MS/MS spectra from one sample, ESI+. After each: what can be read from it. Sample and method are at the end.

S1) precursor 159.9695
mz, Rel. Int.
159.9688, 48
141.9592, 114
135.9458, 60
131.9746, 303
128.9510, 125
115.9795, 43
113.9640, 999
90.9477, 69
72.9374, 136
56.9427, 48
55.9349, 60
Likely inorganic or metal-containing ion. Confidence 0.80. Observed at 125 s.

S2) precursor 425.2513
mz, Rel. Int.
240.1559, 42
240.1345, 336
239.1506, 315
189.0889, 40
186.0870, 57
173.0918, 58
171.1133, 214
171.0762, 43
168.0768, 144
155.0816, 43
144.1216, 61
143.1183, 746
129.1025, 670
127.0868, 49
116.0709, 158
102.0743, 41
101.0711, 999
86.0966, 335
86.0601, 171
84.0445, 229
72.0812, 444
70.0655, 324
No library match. Ranked ion formulas (unconfirmed): C19H33N6O5+ 0.19. Fragments with one fitting formula: 173.0918 C7H13N2O3+, 171.1133 C8H15N2O2+, 168.0768 C7H10N3O2+, 143.1183 C7H15N2O+, 129.1025 C6H13N2O+, 116.0709 C5H10NO2+, 101.0711 C4H9N2O+, 86.0966 C5H12N+, 86.0601 C4H8NO+, 84.0445 C4H6NO+, 72.0812 C4H10N+, 70.0655 C4H8N+. Often a marker: 86.0966 (leucine or isoleucine immonium), 84.0445 (glutamate or glutamine fragment), 70.0655 (proline immonium); isomers are possible. Observed at 127 s.

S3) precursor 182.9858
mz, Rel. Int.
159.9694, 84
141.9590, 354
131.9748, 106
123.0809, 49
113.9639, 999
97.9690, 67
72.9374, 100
Likely inorganic or metal-containing ion. Confidence 0.80. Observed at 129 s.

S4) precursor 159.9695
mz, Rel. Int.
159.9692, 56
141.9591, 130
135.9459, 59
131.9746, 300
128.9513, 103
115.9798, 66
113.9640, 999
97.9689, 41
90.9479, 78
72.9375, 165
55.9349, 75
Likely inorganic or metal-containing ion. Confidence 0.80. Observed at 130 s.

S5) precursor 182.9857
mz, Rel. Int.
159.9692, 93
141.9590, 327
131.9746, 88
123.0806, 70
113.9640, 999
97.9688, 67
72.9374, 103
Likely inorganic or metal-containing ion. Confidence 0.80. Observed at 136 s.

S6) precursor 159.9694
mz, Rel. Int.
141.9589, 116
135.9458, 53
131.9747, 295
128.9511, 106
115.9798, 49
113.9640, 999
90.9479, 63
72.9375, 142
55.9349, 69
Likely inorganic or metal-containing ion. Confidence 0.80. Observed at 145 s.

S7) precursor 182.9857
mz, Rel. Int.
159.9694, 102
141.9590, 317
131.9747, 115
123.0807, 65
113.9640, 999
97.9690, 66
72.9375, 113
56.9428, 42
Likely inorganic or metal-containing ion. Confidence 0.80. Observed at 153 s.

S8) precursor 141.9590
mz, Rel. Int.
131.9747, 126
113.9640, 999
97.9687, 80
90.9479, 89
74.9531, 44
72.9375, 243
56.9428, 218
Likely inorganic or metal-containing ion. Confidence 0.80. Observed at 161 s.

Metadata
Species: Homo sapiens
Mass spectrometer: Q Exactive
Preparation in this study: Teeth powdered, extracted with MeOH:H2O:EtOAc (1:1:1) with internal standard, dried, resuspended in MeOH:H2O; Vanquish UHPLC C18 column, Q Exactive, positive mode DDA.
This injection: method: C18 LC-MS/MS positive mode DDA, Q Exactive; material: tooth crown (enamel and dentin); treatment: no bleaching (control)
Dataset: phase 3 300 human teeth samples
Tags: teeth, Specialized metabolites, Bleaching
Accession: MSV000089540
